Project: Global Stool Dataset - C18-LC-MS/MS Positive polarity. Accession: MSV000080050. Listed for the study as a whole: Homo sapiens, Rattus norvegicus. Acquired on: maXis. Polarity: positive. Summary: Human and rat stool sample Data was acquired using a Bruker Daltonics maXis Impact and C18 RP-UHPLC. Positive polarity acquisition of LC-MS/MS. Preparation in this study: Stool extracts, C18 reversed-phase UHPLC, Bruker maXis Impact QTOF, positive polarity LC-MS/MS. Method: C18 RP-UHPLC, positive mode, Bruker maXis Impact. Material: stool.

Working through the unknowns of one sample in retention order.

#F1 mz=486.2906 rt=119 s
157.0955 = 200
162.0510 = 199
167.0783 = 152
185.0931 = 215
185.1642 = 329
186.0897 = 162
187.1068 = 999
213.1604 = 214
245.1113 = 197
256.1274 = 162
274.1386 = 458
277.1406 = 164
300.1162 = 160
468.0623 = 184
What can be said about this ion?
Ion C22H40N5O7+, likely [M+H]+ of C22H39N5O7; structure open. This scan alone may not settle the call.
Chance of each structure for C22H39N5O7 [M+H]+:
CC(C)CC(NC(=O)C(N)C(C)C)C(=O)NC(CO)C(=O)N1CCCC1C(=O)NC(C)C(=O)O 0.25
CCC(C)C(NC(=O)C(N)C(C)C)C(=O)NC(CO)C(=O)N1CCCC1C(=O)NC(C)C(=O)O (in silico) 0.04
not listed 0.71
Assigned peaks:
m/z 277.1406 C14H19N3O3+•
m/z 274.1386 C11H20N3O5+
m/z 256.1274 C11H18N3O4+
m/z 187.1068 C8H15N2O3+
m/z 185.1642 C10H21N2O+
m/z 185.0931 C11H11N3+•
m/z 162.0510 C4H8N3O4+

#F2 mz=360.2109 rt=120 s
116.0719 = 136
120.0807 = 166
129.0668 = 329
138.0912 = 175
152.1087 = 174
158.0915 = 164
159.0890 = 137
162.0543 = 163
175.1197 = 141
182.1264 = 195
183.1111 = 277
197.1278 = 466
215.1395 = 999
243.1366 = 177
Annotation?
Tentative composition C16H30N3O6+. This scan alone may not settle the call.
Assigned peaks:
m/z 243.1366 C14H17N3O+•
m/z 215.1395 C10H19N2O3+ (C6H11NO3 lost)
m/z 197.1278 C10H17N2O2+ (C6H13NO4 lost)
m/z 162.0543 C9H8NO2+ (C7H22N2O4 lost)
m/z 158.0915 C6H12N3O2+
m/z 138.0912 C8H12NO+
m/z 120.0807 C8H10N+

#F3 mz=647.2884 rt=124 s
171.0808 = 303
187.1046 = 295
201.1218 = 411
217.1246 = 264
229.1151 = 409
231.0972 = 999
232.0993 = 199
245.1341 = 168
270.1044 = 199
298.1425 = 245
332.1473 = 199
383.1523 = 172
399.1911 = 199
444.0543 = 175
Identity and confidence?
Ion C26H43N6O13+, likely [M+H]+ of C26H42N6O13; structure open. This scan alone may not settle the call.
Assigned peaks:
m/z 332.1473 C18H22NO5+
m/z 298.1425 C18H20NO3+
m/z 270.1044 C6H16N5O7+
m/z 245.1341 C8H17N6O3+
m/z 229.1151 C8H15N5O3+•
m/z 201.1218 C9H17N2O3+
m/z 171.0808 C12H11O+

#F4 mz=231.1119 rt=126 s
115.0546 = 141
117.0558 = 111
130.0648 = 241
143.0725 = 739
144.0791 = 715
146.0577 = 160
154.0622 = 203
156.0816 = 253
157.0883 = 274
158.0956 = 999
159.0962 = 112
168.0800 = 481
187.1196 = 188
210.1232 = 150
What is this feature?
Composition C13H15N2O2+; not identified further. This scan alone may not settle the call.
Chance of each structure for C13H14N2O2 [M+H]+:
Tetrahydroharman-3-carboxylic acid, CC1NC(C(=O)O)Cc2c1[nH]c1ccccc21 0.13
not listed 0.87
Assigned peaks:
m/z 168.0800 C12H10N+ (CH5NO2 lost)
m/z 158.0956 C11H12N+ (C2H3NO2 lost)
m/z 157.0883 C11H11N+•
m/z 143.0725 C10H9N+•
m/z 130.0648 C9H8N+ (C4H7NO2 lost)
m/z 115.0546 C9H7+ (C4H8N2O2 lost)

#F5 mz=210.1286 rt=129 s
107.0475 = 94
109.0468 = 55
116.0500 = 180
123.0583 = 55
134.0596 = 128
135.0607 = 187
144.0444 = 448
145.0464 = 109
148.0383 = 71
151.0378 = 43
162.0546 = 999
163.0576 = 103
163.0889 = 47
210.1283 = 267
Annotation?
Tentative composition C12H17FNO+. This spectrum alone may not be enough to confirm it. Much of the strong signal is not assigned to this ion.

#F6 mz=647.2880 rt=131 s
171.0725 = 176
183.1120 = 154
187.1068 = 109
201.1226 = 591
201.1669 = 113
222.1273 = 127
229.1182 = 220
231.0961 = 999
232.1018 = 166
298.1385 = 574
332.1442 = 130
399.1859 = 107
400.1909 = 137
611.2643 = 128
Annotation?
Ion C26H43N6O13+, likely [M+H]+ of C26H42N6O13; structure open. Likely class: Polypeptides. This scan alone may not settle the call.
Assigned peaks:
m/z 611.2643 C26H39N6O11+ (2 H2O lost)
m/z 400.1909 C14H30N3O10+
m/z 298.1385 C13H20N3O5+
m/z 231.0961 C9H15N2O5+
m/z 222.1273 C16H16N+
m/z 201.1226 C9H17N2O3+
m/z 187.1068 C8H15N2O3+
m/z 183.1120 C9H15N2O2+

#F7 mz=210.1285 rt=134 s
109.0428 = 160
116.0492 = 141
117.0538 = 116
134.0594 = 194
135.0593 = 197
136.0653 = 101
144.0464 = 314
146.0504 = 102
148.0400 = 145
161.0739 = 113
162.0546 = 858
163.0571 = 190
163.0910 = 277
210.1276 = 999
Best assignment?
Tentative composition C12H17FNO+. This spectrum alone may not be enough to confirm it. Much of the strong signal is not assigned to this ion.

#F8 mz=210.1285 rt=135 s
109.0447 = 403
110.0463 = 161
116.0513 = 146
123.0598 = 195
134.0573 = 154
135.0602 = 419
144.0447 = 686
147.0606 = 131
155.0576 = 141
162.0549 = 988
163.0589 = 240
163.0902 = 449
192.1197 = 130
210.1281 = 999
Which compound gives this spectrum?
Tentative composition C12H17FNO+. This spectrum alone may not be enough to confirm it.
